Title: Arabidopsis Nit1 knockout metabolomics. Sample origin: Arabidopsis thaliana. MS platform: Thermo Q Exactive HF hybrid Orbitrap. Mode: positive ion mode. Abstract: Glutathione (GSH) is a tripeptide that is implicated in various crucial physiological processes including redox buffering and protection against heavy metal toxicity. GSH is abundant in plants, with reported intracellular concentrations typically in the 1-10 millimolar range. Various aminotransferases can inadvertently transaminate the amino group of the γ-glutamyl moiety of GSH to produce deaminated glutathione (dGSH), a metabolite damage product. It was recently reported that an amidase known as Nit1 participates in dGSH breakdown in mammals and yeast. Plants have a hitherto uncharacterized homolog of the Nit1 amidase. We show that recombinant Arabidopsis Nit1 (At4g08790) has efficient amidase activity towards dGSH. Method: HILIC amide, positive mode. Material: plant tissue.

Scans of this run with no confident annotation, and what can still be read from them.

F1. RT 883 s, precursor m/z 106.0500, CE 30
1) peak 60.0448 / 100 [C2H6NO+]
2) peak 64.9275 / 18
3) peak 88.0395 / 12 [C3H6NO2+]
-> Tentatively SERINE, NC(CO)C(=O)O (C3H7NO3, [M+H]+).
Chance of each structure for C3H7NO3 [M+H]+: SERINE, NC(CO)C(=O)O 0.62 | none of these 0.38

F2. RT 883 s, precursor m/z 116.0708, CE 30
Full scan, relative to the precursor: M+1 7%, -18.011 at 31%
1) peak 70.0653 / 100 [C4H8N+]
2) peak 116.0708 / 25 [C5H10NO2+ (precursor)]
-> The ion is C5H10NO2+. Class: Carboxylic acids and derivatives. A better scan would help confirm this.
Chance of each structure for C5H9NO2 [M+H]+: Proline, O=C(O)C1CCCN1 0.32 | none of these 0.68

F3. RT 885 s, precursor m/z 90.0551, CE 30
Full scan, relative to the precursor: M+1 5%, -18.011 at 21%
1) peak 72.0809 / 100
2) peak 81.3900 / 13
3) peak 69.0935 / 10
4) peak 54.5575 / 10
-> The ion is C3H8NO2+. A better scan would help confirm this. Some main peaks are unassigned, so the spectrum may be mixed.

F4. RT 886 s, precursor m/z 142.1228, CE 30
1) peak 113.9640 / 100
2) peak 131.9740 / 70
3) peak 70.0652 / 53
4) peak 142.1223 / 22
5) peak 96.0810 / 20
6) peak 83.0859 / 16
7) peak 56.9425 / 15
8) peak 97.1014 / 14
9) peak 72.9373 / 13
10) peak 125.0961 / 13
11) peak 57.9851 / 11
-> The ion is C8H16NO+. The spectrum may be mixed.

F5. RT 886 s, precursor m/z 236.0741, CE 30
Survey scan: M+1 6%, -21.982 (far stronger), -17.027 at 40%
1) peak 219.0480 / 100 [C12H11O2S+]
2) peak 220.8178 / 15
3) peak 121.8154 / 10
4) peak 95.0884 / 8
-> Tentative composition C12H14NO2S+.

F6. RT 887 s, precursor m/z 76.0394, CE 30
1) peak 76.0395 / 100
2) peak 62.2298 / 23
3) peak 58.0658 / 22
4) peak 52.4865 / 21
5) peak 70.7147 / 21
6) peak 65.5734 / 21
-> Tentative composition C2H6NO2+. A better scan would help confirm this. Some main peaks are unassigned, so the spectrum may be mixed.

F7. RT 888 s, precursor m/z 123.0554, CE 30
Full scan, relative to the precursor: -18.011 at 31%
1) peak 123.0555 / 100 [C6H7N2O+ (precursor)]
2) peak 80.0496 / 11 [C5H6N+]
3) peak 96.0447 / 3 [C5H6NO+]
4) peak 109.8958 / 2
-> Tentatively Nicotinamide, NC(=O)c1cccnc1 (C6H6N2O, [M+H]+).
Chance of each structure for C6H6N2O [M+H]+: Nicotinamide, NC(=O)c1cccnc1 0.60 | Isonicotinamide, NC(=O)c1ccncc1 0.19 | none of these 0.21

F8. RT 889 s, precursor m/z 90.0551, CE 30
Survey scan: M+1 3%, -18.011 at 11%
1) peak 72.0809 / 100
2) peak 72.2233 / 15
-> The ion is C3H8NO2+. A better scan would help confirm this. Some main peaks are unassigned, so the spectrum may be mixed.

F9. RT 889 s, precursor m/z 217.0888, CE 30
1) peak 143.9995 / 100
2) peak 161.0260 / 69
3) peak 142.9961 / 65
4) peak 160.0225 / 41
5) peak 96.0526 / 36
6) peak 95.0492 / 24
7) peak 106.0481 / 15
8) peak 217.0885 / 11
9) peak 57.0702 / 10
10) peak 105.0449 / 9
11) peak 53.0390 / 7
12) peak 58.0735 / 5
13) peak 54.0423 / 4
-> Probably not a sample metabolite as such: magnesium adduct ion, MgC4H16N3O4Na+.

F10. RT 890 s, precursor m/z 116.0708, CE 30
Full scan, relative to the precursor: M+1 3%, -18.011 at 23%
1) peak 70.0653 / 100 [C4H8N+]
2) peak 116.0705 / 30 [C5H10NO2+ (precursor)]
-> C5H10NO2+; most likely C5H9NO2 as [M+H]+. No structure assigned. Class: Carboxylic acids and derivatives. A better scan would help confirm this.
Chance of each structure for C5H9NO2 [M+H]+: Proline, O=C(O)C1CCCN1 0.32 | none of these 0.68

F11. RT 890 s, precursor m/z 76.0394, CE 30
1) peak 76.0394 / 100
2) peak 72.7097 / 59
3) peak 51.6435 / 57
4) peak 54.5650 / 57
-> Tentative composition C2H6NO2+. A better scan would help confirm this. Some main peaks are unassigned, so the spectrum may be mixed.

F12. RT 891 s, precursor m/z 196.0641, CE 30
1) peak 196.0643 / 100 [C6H14NO4S+ (precursor)]
2) peak 95.0857 / 18
3) peak 84.0444 / 18 [C4H6NO+]
4) peak 81.0700 / 13 [C6H9+]
-> C6H14NO4S+; most likely C6H13NO4S as [M+H]+. No structure assigned. A better scan would help confirm this. The spectrum may be mixed.
Chance of each structure for C6H13NO4S [M+H]+: MES, O=S(=O)(O)CCN1CCOCC1 0.10 | none of these 0.90

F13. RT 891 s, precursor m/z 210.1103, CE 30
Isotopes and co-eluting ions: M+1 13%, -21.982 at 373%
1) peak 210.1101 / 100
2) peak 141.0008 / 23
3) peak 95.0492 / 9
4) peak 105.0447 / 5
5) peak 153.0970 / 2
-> The ion is C9H17NNaO3+. This ion alone may not settle the call.

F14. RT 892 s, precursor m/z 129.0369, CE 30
1) peak 83.0604 / 100
2) peak 61.0109 / 90 [C2H5S+]
3) peak 81.0333 / 12 [C5H5O+]
-> The ion is C6H9OS+. The spectrum may be mixed.

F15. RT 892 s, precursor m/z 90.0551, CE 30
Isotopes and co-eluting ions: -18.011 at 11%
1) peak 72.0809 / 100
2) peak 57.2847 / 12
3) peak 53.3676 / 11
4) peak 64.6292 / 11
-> The ion is C3H8NO2+. A better scan would help confirm this. Some main peaks are unassigned, so the spectrum may be mixed.

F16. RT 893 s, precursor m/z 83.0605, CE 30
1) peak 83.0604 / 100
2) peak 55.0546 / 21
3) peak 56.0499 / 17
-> C4H7N2+; most likely C4H6N2 as [M+H]+. No structure assigned.

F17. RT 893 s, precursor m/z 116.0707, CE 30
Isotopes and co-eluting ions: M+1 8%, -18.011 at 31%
1) peak 70.0653 / 100 [C4H8N+]
2) peak 116.0707 / 24 [C5H10NO2+ (precursor)]
-> C5H10NO2+; most likely C5H9NO2 as [M+H]+. No structure assigned. Class: Carboxylic acids and derivatives. A better scan would help confirm this.
Chance of each structure for C5H9NO2 [M+H]+: Proline, O=C(O)C1CCCN1 0.32 | none of these 0.68

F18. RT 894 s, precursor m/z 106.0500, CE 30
1) peak 60.0447 / 100 [C2H6NO+]
2) peak 64.9273 / 19
3) peak 88.0393 / 16 [C3H6NO2+]
-> Tentatively SERINE, NC(CO)C(=O)O (C3H7NO3, [M+H]+). Class: Carboxylic acids and derivatives.
Chance of each structure for C3H7NO3 [M+H]+: SERINE, NC(CO)C(=O)O 0.62 | none of these 0.38

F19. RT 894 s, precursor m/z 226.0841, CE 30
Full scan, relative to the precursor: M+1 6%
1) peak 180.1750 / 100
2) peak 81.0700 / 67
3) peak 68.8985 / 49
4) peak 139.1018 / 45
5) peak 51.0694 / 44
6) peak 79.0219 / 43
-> The ion is C9H17KNO3+. This ion alone may not settle the call.

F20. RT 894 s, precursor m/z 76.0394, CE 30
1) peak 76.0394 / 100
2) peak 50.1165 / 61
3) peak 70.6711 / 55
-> The ion is C2H6NO2+. A better scan would help confirm this. Some main peaks are unassigned, so the spectrum may be mixed.

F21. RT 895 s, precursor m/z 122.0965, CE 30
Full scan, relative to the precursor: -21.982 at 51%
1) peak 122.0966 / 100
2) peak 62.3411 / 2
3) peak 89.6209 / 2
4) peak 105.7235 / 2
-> The ion is C8H12N+. A better scan would help confirm this.

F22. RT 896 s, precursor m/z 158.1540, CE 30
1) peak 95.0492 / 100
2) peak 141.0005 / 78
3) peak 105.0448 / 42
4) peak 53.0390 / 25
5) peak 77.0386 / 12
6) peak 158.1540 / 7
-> Tentative composition C9H20NO+. The call may need more than this one scan. Some main peaks are unassigned, so the spectrum may be mixed. The spectrum may be mixed.

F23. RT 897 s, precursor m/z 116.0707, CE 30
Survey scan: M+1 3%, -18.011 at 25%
1) peak 70.0653 / 100 [C4H8N+ pyrrolinium (proline/pyrrolidine immonium)]
2) peak 116.0708 / 25 [C5H10NO2+ (precursor)]
-> [M+H]+ of C5H9NO2, probably Proline, O=C(O)C1CCCN1. A better scan would help confirm this.
Chance of each structure for C5H9NO2 [M+H]+: Proline, O=C(O)C1CCCN1 0.86 | none of these 0.14

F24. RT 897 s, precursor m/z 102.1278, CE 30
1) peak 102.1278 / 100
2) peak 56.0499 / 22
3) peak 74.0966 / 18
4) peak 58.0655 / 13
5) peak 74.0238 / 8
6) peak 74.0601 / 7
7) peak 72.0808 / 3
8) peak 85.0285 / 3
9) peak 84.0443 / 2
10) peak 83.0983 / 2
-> C6H16N+; most likely C6H15N as [M+H]+. No structure assigned. The spectrum may be mixed.

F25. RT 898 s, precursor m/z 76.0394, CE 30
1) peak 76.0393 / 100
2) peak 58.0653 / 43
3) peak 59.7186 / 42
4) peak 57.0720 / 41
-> The ion is C2H6NO2+. A better scan would help confirm this. Some main peaks are unassigned, so the spectrum may be mixed.
